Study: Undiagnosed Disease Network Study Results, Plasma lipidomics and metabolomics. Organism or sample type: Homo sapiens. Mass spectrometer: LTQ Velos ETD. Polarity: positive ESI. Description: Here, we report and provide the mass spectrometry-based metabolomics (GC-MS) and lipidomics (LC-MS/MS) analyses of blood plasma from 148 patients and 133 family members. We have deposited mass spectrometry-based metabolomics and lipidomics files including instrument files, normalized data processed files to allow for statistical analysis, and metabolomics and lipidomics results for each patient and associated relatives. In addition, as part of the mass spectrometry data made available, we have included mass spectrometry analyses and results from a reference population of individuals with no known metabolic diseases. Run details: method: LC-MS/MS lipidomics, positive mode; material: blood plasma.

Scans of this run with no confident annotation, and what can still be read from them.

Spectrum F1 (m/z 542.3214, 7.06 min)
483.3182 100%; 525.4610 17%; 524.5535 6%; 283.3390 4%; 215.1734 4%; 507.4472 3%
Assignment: Composition C26H50NNaO7P+; not identified further. A better scan would help confirm this.

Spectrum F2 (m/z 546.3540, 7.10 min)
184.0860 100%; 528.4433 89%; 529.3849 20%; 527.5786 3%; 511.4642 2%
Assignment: Ion formula probably C28H53NO7P+. A better scan would help confirm this.

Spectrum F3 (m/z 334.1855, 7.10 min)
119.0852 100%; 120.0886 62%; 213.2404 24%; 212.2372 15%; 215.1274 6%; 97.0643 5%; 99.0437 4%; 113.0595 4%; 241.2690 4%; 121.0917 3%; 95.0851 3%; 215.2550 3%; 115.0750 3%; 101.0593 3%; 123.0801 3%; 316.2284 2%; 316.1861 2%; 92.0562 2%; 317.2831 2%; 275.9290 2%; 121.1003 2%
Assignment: Composition C15H28NO7+; not identified further. A better scan would help confirm this.

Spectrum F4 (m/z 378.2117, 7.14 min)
99.0437 100% C5H7O2+; 97.0644 85% C6H9O+; 101.0594 80% C5H9O2+; 123.0807 73% C8H11O+; 141.0908 60% C8H13O2+; 131.0702 55% C6H11O3+; 113.0597 47% C6H9O2+; 95.0855 44% C7H11+; 115.0751 42% C6H11O2+; 142.0985 40%; 111.0805 31% C7H11O+; 109.1018 29% C8H13+; 211.2337 22%; 177.9576 22%; 360.2514 22%; 95.0491 21% C6H7O+; 178.7927 20%; 123.9759 18%; 117.0534 18%; 309.3649 17%
Assignment: Ion formula probably C17H32NO8+. The call may need more than this one scan.

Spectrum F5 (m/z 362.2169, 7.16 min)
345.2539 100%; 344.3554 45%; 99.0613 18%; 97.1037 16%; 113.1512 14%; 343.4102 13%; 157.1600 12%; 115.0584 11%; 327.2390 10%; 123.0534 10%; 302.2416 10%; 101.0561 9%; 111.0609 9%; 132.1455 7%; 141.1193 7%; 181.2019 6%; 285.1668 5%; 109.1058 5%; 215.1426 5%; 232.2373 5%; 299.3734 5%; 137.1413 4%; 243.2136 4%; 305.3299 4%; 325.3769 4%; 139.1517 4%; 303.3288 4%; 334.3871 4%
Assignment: Composition C17H32NO7+; not identified further. A better scan would help confirm this. Much of the strong signal is not assigned to this ion.

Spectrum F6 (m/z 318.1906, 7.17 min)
99.0437 100% C5H7O2+; 97.0644 44% C6H9O+; 157.0857 41% C8H13O3+; 115.0751 35% C6H11O2+; 101.0594 13% C5H9O2+; 113.0597 9% C6H9O2+; 141.0906 8% C8H13O2+; 123.0802 7% C8H11O+; 95.0852 6% C7H11+; 169.0862 5% C9H13O3+; 111.0436 5% C6H7O2+; 145.0490 4% C6H9O4+; 137.0957 4% C9H13O+; 109.0642 4% C7H9O+; 111.0806 4% C7H11O+; 109.1010 4% C8H13+; 143.0701 4% C7H11O3+; 125.0593 3%; 127.0760 3%; 142.0994 3%; 99.0797 3%; 276.0071 3%; 203.0915 3%; 139.0746 2%; 165.0906 2%; 283.1174 2%; 107.0854 2%; 223.0985 2%
Assignment: Likely formula C15H24O6 ([M+NH4]+, ion C15H28NO6+).
Candidates for C15H24O6 [M+NH4]+, with the chance of each: CC=COC1C(C2COC(C)(C)O2)OC2OC(C)(C)OC21: 0.11; other: 0.89

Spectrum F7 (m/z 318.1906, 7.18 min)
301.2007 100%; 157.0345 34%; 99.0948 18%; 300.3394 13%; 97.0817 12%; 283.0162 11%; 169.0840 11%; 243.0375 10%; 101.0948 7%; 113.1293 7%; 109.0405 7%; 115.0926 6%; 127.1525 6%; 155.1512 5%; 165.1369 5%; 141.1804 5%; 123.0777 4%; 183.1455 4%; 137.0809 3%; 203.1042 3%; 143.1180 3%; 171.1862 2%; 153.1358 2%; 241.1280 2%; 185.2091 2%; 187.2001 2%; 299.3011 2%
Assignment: Composition C15H28NO6+; not identified further. A better scan would help confirm this. Much of the strong signal is not assigned to this ion.

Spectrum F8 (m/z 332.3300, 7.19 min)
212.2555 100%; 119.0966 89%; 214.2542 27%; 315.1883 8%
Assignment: Composition C23H42N+; not identified further. A better scan would help confirm this.

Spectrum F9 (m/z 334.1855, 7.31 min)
264.1228 100% C14H18NO4+ (loss of CH10O3); 119.0855 99% C9H11+; 120.0889 56%; 97.0643 51% C6H9O+; 215.1274 50% C11H19O4+; 99.0438 47% C5H7O2+; 101.0595 29% C5H9O2+; 115.0755 27% C6H11O2+; 316.1913 25%; 113.0597 23% C6H9O2+; 169.0855 22% C9H13O3+; 241.2720 19%; 213.2415 19%; 111.0799 18% C7H11O+; 131.0705 17% C6H11O3+; 123.0801 16% C8H11O+; 95.0853 16% C7H11+; 109.0648 14% C7H9O+; 91.0546 14% C7H7+; 212.2370 14%; 317.2010 13%; 149.0597 12% C9H9O2+; 141.0943 10%; 173.9255 10%
Assignment: Composition C15H28NO7+; not identified further. A better scan would help confirm this.

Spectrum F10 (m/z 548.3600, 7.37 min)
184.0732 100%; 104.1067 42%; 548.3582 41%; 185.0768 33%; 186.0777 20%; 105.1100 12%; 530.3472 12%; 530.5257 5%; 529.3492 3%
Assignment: A weak lead: LPC 20:3, C28H52NO7P, [M+H]+. What was isolated is the M+2 isotope of that ion.

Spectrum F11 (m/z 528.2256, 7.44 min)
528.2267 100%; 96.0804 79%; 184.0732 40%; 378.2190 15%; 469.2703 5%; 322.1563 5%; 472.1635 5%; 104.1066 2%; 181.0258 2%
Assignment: By mass alone: 96.0804 C6H10N+. Candidate ion formulas, none certain: C25H40NO7P2+ 0.24. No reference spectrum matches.

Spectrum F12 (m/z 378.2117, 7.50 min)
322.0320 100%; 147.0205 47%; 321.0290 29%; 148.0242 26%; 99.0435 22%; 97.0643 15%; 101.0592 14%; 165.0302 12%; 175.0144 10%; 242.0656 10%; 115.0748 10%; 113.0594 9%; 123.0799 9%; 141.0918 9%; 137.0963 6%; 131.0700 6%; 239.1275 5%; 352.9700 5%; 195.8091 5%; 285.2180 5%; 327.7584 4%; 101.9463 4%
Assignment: By mass alone: 137.0963 C9H13O+, 131.0700 C6H11O3+, 113.0594 C6H9O2+. No formula scored well. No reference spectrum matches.

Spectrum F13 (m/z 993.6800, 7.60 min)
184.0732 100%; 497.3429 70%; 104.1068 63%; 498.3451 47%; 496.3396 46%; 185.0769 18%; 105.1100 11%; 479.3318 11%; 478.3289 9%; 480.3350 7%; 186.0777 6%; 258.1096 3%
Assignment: Ion formula probably C48H101N2O14P2+. What was isolated is the M+2 isotope of that ion.

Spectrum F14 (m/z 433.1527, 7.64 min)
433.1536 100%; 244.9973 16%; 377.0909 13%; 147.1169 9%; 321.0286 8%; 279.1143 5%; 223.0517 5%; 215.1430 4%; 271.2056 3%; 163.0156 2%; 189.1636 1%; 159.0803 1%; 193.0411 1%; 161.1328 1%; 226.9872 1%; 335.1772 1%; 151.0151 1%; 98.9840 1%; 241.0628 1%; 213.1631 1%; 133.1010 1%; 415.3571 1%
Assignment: Precursor loses C4H8 to 377.0909. By mass alone: 161.1328 C12H17+, 147.1169 C11H15+. Candidate ion formulas, none certain: C24H27NaO4P+ 0.12. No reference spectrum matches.

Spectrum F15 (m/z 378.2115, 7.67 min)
322.0317 100%; 99.0436 65% C5H7O2+; 224.0548 56%; 97.0645 55% C6H9O+; 123.0804 38% C8H11O+; 115.0751 36% C6H11O2+; 101.0593 36% C5H9O2+; 141.0907 34% C8H13O2+; 142.0989 33%; 321.0282 32%; 111.0798 26% C7H11O+; 113.0586 22% C6H9O2+; 223.0532 22%; 95.0855 19% C7H11+; 137.0968 15% C9H13O+; 186.1767 13%; 360.2509 12%; 98.9323 11%
Assignment: Ion formula probably C17H32NO8+. The call may need more than this one scan.

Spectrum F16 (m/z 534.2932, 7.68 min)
104.1068 100% C5H14NO+; 475.2213 42% C21H41KO7P+ (loss of C3H9N); 534.2921 15% precursor; 419.1864 6%; 478.2599 5%; 431.1853 2%
Assignment: A weak lead: LPC 16:0, C24H50NO7P, [M+K]+.

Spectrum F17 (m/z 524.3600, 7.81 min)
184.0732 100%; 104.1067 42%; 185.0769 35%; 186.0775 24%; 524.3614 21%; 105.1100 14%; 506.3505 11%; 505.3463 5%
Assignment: Composition C26H53NO7P+; not identified further. What was isolated is the M+2 isotope of that ion.

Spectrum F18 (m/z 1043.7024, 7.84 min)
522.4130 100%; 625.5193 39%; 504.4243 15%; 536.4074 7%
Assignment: Composition C52H105N2O14P2+; not identified further. A better scan would help confirm this. Much of the strong signal is not assigned to this ion.

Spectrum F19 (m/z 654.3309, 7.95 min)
581.2421 100% C29H43O8P2+ (loss of C4H11N); 598.2685 97% C29H46NO8P2+ (loss of C4H8); 369.1819 88% C19H30O5P+; 654.3314 88% precursor; 637.3041 70% C33H51O8P2+ (loss of NH3); 542.2061 27% C25H38NO8P2+; 525.1783 25% C25H35O8P2+; 313.1199 13% C15H22O5P+; 181.0263 10% C5H10O5P+; 393.0847 9% C15H23O8P2+; 283.1081 9% C14H20O4P+; 230.0940 6% C10H17NO3P+; 96.8644 4%; 337.0310 4%; 373.9660 4%; 532.9498 4%; 281.7655 3%; 123.9521 3%; 546.9735 3%; 313.9382 3%; 105.8501 3%; 227.1244 3%; 499.4303 3%
Assignment: Ion formula probably C33H54NO8P2+. A better scan would help confirm this.
